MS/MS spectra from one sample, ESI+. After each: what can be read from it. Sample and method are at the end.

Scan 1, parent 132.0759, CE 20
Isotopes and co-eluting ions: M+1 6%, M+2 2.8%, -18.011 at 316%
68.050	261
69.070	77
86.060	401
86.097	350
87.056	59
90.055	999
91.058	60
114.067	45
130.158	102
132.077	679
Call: Likely Creatine, CN(CC(=O)O)C(=N)N (C4H9N3O2, [M+H]+). Elutes at 576 s.

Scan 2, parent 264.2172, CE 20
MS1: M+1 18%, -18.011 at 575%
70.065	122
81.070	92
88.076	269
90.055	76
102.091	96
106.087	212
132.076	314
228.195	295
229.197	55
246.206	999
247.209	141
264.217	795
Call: Best ion formula, uncertain: C13H30NO4+. Elutes at 577 s.
Fragment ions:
- 264.217: precursor
- 246.206: C13H28NO3+ loss of H2O
- 228.195: C13H26NO2+ loss of 2 H2O
- 106.087: C4H12NO2+ loss of C9H18O2
- 102.091: C5H12NO+ loss of C8H18O3
- 90.055: C3H8NO2+ loss of C10H22O2
- 88.076: C4H10NO+ loss of C9H20O3
- 81.070: C6H9+ loss of C7H21NO4
- 70.065: C4H8N+ loss of C9H22O4

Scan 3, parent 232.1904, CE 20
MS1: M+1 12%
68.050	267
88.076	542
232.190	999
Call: Best ion formula, uncertain: C12H26NO3+. A better scan would help confirm this. Elutes at 577 s.
Fragment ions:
- 232.190: precursor
- 88.076: C4H10NO+ loss of C8H16O2
- 68.050: C4H6N+ loss of C8H20O3

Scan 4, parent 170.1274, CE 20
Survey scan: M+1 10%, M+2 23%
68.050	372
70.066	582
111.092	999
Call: Likely formula C8H15N3O ([M+H]+, ion C8H16N3O+). Elutes at 577 s.
Fragment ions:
- 111.092: C6H11N2+ loss of C2H5NO
- 70.066: C4H8N+ loss of C4H8N2O
- 68.050: C4H6N+ loss of C4H10N2O

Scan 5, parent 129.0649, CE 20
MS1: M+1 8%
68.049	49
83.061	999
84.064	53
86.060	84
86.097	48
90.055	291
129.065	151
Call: Likely formula C5H8N2O2 ([M+H]+, ion C5H9N2O2+). Elutes at 584 s.
Structure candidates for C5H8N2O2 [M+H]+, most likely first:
- 2-Amino-4-cyanobutanoic acid, N#CCCC(N)C(=O)O, p=7%
- 3-methyl-4,5-dihydro-1H-pyrazole-5-carboxylic acid, CC1=NNC(C(=O)O)C1, p=4%
- 1,4,5,6-tetrahydropyridazine-6-carboxylic acid, O=C(O)C1CCC=NN1, p=4%
- not listed, p=85%
Fragment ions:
- 129.065: precursor
- 90.055: C3H8NO2+ loss of C2HN
- 86.060: C4H8NO+ loss of HNCO
- 83.061: C4H7N2+ loss of CH2O2
- 68.049: C4H6N+ loss of CH3NO2

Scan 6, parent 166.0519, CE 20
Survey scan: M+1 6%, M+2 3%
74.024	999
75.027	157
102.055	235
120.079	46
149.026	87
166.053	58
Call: Likely Methionine sulfoxide, C[S+]([O-])CCC(N)C(=O)O (C5H11NO3S, [M+H]+). Elutes at 587 s.
Structure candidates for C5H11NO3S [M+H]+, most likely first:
- Methionine sulfoxide, C[S+]([O-])CCC(N)C(=O)O, p=85%
- not listed, p=15%
Fragment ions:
- 166.053: precursor
- 149.026: C5H9O3S+ loss of NH3
- 102.055: C4H8NO2+ loss of CH4OS
- 74.024: C2H4NO2+ loss of C3H8OS

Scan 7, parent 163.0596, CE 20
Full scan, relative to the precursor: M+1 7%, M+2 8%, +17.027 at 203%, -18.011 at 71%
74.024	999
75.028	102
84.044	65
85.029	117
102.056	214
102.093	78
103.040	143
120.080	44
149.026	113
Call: Ion formula C6H11O5+; adduct and structure open. Another ion of the same compound would help confirm this. Much of the strong signal is not assigned to this ion. Elutes at 589 s.

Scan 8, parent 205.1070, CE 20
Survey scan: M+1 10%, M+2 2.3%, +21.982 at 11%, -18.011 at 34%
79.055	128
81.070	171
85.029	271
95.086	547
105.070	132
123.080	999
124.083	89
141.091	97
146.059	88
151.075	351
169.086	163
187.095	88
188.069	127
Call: Likely formula C9H16O5 ([M+H]+, ion C9H17O5+). A better scan would help confirm this. Elutes at 590 s.
Structure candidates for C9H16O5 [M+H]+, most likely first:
- 4-hydroxynonanedioic acid, O=C(O)CCCCC(O)CCC(=O)O, p=13%
- 3-hydroxynonanedioic acid, O=C(O)CCCCCC(O)CC(=O)O (in silico), p=7%
- 2-hydroxynonanedioic acid, O=C(O)CCCCCCC(O)C(=O)O, p=6%
- not listed, p=74%
Fragment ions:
- 187.095: C9H15O4+ loss of H2O
- 169.086: C9H13O3+ loss of 2 H2O
- 151.075: C9H11O2+ loss of 3 H2O
- 141.091: C8H13O2+ loss of CH2O2 + H2O
- 123.080: C8H11O+ loss of CH6O4
- 105.070: C8H9+ loss of CH8O5
- 95.086: C7H11+ loss of C2H6O5
- 85.029: C4H5O2+ loss of C5H12O3
- 81.070: C6H9+ loss of C3H8O5
- 79.055: C6H7+ loss of C3H10O5

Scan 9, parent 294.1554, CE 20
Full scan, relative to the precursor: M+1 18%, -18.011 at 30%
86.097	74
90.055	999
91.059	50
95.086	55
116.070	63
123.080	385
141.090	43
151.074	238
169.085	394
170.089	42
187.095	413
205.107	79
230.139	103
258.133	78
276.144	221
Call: Best ion formula, uncertain: C12H24NO7+. Elutes at 591 s.
Fragment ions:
- 276.144: C12H22NO6+ loss of H2O
- 258.133: C12H20NO5+ loss of 2 H2O
- 230.139: C11H20NO4+ loss of CH2O2 + H2O
- 205.107: C9H17O5+ loss of C3H7NO2
- 187.095: C9H15O4+ loss of C3H9NO3
- 169.085: C9H13O3+ loss of C3H11NO4
- 151.074: C9H11O2+ loss of C3H13NO5
- 141.090: C8H13O2+ loss of C4H11NO5
- 123.080: C8H11O+ loss of C4H13NO6
- 116.070: C5H10NO2+ loss of C7H14O5
- 95.086: C7H11+ loss of C5H13NO7
- 90.055: C3H8NO2+
- 86.097: C5H12N+

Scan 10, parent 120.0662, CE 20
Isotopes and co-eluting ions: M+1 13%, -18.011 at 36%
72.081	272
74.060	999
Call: Likely formula C4H9NO3 ([M+H]+, ion C4H10NO3+). Elutes at 592 s.
Structure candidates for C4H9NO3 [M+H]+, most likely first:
- 2-hydroxy-3-methoxypropanamide, COCC(O)C(N)=O, p=9%
- threonine, CC(O)C(N)C(=O)O, p=5%
- methyl 2-amino-2-hydroxypropanoate, COC(=O)C(C)(N)O, p=4%
- not listed, p=82%
Fragment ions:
- 74.060: C3H8NO+ loss of CH2O2

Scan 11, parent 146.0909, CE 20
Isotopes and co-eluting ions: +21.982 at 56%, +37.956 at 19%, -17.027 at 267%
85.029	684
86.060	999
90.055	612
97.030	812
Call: Best ion formula, uncertain: C5H12N3O2+. Elutes at 594 s.
Structure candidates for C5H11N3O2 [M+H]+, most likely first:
- 4-guanidinobutanoic acid, NC(N)=NCCCC(=O)O, p=11%
- not listed, p=89%
Fragment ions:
- 90.055: C3H8NO2+ loss of C2H4N2
- 86.060: C4H8NO+ loss of CH4N2O
- 85.029: C4H5O2+ loss of CH7N3

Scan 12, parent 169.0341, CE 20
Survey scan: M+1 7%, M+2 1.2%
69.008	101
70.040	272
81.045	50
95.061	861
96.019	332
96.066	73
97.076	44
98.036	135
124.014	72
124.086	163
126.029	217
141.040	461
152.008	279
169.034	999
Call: Ion formula C5H5N4O3+; adduct and structure open. Elutes at 596 s.
Fragment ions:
- 169.034: precursor
- 141.040: C4H5N4O2+ loss of CO
- 126.029: C4H4N3O2+ loss of HNCO
- 124.014: C4H2N3O2+ loss of CH3NO
- 98.036: C3H4N3O+ loss of C2HNO2
- 96.019: C3H2N3O+ loss of C2H3NO2
- 81.045: C4H5N2+ loss of CN2O3
- 69.008: C2HN2O+ loss of C3H4N2O2

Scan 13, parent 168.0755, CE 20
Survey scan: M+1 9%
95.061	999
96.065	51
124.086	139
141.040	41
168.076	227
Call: Likely Spinacine, O=C(O)C1Cc2[nH]cnc2CN1 (C7H9N3O2, [M+H]+). Elutes at 601 s.
Structure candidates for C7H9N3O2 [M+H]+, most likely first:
- Spinacine, O=C(O)C1Cc2[nH]cnc2CN1, p=85%
- not listed, p=15%
Fragment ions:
- 168.076: precursor
- 124.086: C6H10N3+ loss of CO2
- 95.061: C5H7N2+ loss of C2H3NO2

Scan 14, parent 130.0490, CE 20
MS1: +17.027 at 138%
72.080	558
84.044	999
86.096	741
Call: Ion formula C5H8NO3+; adduct and structure open. A better scan would help confirm this. Much of the strong signal is not assigned to this ion. Elutes at 605 s.

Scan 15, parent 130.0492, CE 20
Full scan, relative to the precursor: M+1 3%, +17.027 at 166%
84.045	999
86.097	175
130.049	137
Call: Likely formula C5H7NO3 ([M+H]+, ion C5H8NO3+). Likely class: Carboxylic acids and derivatives. Elutes at 608 s.
Structure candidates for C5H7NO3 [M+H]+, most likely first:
- Pyroglutamic acid, O=C1CCC(C(=O)O)N1, p=22%
- 4-hydroxy-2,3-dihydro-1H-pyrrole-2-carboxylic acid, O=C(O)C1CC(O)=CN1, p=7%
- 3,4-dihydro-2H-1,4-oxazine-3-carboxylic acid, O=C(O)C1COC=CN1, p=5%
- not listed, p=66%
Fragment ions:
- 130.049: precursor
- 84.045: C4H6NO+ loss of CH2O2

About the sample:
Organism: Homo sapiens
MS platform: Bruker Impact II QqTOF
Method: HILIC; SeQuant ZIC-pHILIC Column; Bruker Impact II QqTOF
Material: serum
Clinical group: compensated NAFLD-related cirrhosis
This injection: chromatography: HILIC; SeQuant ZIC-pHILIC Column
Title: Cirrhosis-related metabolomics study
Accession: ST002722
